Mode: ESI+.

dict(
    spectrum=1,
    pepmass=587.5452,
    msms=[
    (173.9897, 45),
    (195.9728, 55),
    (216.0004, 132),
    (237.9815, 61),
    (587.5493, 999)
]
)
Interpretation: Tentative composition C36H72N2NaO2+. Another ion of the same compound would help confirm this. Retention time: 13.0 min.

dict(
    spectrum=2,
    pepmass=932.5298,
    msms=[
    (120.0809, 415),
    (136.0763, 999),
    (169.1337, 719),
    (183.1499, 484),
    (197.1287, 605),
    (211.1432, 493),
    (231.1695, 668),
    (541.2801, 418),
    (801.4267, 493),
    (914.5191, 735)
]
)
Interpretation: Mass differences fit H2O to 914.5191. Low-mass fragments fit 136.0763 C8H10NO+, 120.0809 C8H10N+. Often a marker: 136.0763 (tyrosine immonium), 120.0809 (phenylalanine immonium); isomers are possible. Retention time: 5.5 min.

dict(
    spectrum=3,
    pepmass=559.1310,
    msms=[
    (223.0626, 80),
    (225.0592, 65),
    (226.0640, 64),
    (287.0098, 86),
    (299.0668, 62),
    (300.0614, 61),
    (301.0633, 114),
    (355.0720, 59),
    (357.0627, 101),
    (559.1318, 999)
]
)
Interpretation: Reads as siloxane background ion. This scan alone may not settle the call. Confidence 0.93. Retention time: 8.9 min.

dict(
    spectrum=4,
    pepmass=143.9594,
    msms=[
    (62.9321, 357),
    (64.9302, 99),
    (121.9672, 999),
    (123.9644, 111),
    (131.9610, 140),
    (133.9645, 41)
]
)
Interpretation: Reads as inorganic or metal-containing ion. Confidence 0.80. Retention time: 13.0 min.

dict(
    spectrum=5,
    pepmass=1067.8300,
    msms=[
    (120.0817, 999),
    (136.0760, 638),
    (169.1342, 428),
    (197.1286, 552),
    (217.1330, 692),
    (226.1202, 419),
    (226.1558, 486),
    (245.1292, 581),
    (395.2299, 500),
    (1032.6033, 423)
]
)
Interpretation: Low-mass fragments fit 120.0817 C8H10N+. Often a marker: 120.0817 (phenylalanine immonium); isomers are possible. Retention time: 5.4 min.

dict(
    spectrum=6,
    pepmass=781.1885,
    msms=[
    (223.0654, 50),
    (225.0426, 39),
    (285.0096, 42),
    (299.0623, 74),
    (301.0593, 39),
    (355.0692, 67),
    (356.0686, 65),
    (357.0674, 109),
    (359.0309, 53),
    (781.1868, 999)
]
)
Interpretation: Reads as siloxane background ion. Confidence 0.95. Retention time: 10.5 min.

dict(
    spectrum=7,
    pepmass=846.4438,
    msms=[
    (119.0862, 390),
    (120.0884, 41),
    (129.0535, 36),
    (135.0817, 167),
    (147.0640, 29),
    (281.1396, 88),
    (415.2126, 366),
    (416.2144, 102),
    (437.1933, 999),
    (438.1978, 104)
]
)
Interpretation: Low-mass fragments fit 135.0817 C9H11O+, 119.0862 C9H11+. Retention time: 6.3 min.

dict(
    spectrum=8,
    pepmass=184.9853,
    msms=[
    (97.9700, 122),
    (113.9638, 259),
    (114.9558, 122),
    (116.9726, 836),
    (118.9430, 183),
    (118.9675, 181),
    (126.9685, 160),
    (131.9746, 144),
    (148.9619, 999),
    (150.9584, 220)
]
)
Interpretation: Reads as inorganic or metal-containing ion. Confidence 0.80. Retention time: 13.3 min.

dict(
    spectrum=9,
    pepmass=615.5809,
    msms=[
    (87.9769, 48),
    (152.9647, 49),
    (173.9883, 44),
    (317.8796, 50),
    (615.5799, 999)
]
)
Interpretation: Reads as inorganic or metal-containing ion. Confidence 0.65. Retention time: 11.8 min.

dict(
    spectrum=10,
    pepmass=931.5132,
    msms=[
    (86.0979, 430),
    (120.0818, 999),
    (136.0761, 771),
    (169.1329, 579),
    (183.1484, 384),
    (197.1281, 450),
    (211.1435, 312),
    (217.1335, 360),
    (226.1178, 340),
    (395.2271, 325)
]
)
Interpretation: Low-mass fragments fit 120.0818 C8H10N+. Often a marker: 120.0818 (phenylalanine immonium); isomers are possible. Retention time: 5.3 min.

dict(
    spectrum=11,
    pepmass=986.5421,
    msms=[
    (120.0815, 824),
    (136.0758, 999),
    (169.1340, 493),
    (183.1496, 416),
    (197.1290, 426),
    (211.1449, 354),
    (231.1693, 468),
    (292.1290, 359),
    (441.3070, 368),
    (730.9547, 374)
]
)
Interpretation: Low-mass fragments fit 120.0815 C8H10N+. Often a marker: 120.0815 (phenylalanine immonium); isomers are possible. Retention time: 5.4 min.

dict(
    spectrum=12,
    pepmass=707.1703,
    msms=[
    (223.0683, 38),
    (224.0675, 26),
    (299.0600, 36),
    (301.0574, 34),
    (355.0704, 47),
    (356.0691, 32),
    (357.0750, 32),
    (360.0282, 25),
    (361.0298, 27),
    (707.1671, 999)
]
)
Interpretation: Reads as siloxane background ion. This scan alone may not settle the call. Confidence 0.93. Retention time: 10.0 min.

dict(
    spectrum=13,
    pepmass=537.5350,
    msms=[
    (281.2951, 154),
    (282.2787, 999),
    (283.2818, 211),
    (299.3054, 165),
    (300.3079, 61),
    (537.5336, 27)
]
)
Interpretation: [M+H]+ of C34H68N2O2; a weak lead is N-[2-(hexadecanoylamino)ethyl]hexadecanamide, CCCCCCCCCCCCCCCC(=O)NCCNC(=O)CCCCCCCCCCCCCCC or something close to it. Class: Fatty Acyls. Confidence 0.68. Retention time: 11.9 min.
Chance of each structure for C34H68N2O2 [M+H]+: 0.68 N-[2-(hexadecanoylamino)ethyl]hexadecanamide, CCCCCCCCCCCCCCCC(=O)NCCNC(=O)CCCCCCCCCCCCCCC; 0.32 something else
Annotated peaks: 281.2951: C18H37N2+; 282.2787: C18H36NO+; 299.3054: C18H39N2O+; 537.5336: precursor

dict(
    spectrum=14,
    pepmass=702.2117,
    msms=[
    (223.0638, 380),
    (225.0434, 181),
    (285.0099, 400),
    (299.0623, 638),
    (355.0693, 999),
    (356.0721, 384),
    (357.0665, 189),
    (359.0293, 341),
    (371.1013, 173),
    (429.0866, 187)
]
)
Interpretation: Reads as siloxane background ion. Confidence 0.95. Retention time: 10.0 min.

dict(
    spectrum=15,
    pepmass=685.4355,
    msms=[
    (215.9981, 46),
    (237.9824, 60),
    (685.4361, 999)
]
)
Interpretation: Likely Tris(2,4-di-tert-butylphenyl)phosphate, CC(C)(C)c1ccc(OP(=O)(Oc2ccc(C(C)(C)C)cc2C(C)(C)C)Oc2ccc(C(C)(C)C)cc2C(C)(C)C)c(C(C)(C)C)c1 (C42H63O4P, [M+Na]+). Class: Organic phosphoric acids and derivatives. Another ion of the same compound would help confirm this. Confidence 0.78. Retention time: 11.7 min.

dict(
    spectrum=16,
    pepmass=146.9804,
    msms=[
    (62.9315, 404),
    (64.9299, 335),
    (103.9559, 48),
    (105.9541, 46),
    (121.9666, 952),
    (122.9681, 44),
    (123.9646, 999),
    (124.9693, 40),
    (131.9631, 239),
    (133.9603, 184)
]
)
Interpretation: Reads as inorganic or metal-containing ion. Confidence 0.80. Retention time: 13.1 min.

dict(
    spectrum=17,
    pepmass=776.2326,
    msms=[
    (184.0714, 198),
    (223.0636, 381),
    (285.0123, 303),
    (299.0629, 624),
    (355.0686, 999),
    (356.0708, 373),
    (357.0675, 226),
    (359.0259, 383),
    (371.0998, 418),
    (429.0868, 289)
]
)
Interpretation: Reads as siloxane background ion. Confidence 0.95. Retention time: 10.5 min.

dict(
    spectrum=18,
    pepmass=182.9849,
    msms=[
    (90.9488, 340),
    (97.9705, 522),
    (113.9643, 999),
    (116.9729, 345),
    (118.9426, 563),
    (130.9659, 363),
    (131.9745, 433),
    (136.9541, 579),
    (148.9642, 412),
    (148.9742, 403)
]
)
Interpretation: Reads as inorganic or metal-containing ion. Confidence 0.80. Retention time: 13.3 min.

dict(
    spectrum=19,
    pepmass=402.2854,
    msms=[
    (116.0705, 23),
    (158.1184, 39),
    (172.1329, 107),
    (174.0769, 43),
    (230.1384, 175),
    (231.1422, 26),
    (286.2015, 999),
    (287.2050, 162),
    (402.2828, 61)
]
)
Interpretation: Tentatively butyl 3-[bis(3-butoxy-3-oxopropyl)amino]propanoate, CCCCOC(=O)CCN(CCC(=O)OCCCC)CCC(=O)OCCCC (C21H39NO6, [M+H]+). Confidence 0.54. Retention time: 6.2 min.
Chance of each structure for C21H39NO6 [M+H]+: 0.54 butyl 3-[bis(3-butoxy-3-oxopropyl)amino]propanoate, CCCCOC(=O)CCN(CCC(=O)OCCCC)CCC(=O)OCCCC; 0.09 CC(C)COC(=O)CCN(CCC(=O)OCC(C)C)CCC(=O)OCC(C)C; 0.37 something else
Annotated peaks: 172.1329: C9H18NO2+; 174.0769: C7H12NO4+; 230.1384: C11H20NO4+; 286.2015: C15H28NO4+; 402.2828: precursor

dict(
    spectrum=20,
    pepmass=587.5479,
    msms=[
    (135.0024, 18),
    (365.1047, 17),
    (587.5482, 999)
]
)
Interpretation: Reads as inorganic or metal-containing ion. This scan alone may not settle the call. Confidence 0.77. Retention time: 13.1 min.

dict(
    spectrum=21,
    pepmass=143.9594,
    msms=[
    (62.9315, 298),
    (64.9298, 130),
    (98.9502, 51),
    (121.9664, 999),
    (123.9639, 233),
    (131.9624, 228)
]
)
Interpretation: Reads as inorganic or metal-containing ion. Confidence 0.80. Retention time: 12.2 min.

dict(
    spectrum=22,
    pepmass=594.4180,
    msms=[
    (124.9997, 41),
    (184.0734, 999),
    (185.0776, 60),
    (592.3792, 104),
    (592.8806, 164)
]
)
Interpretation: Likely formula C30H60NO8P ([M+H]+, ion C30H61NO8P+). Class: Glycerophospholipids. Confidence 0.89. Retention time: 8.3 min.
Annotated peaks: 124.9997: C2H6O4P+; 184.0734: C5H15NO4P+

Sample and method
Source given for the study: food metagenome
Acquired on: maXis
Method: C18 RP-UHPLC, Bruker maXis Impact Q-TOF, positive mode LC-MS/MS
Material: food and beverage
Extract: ethanol
Dataset: Global Foodomics dataset 3500
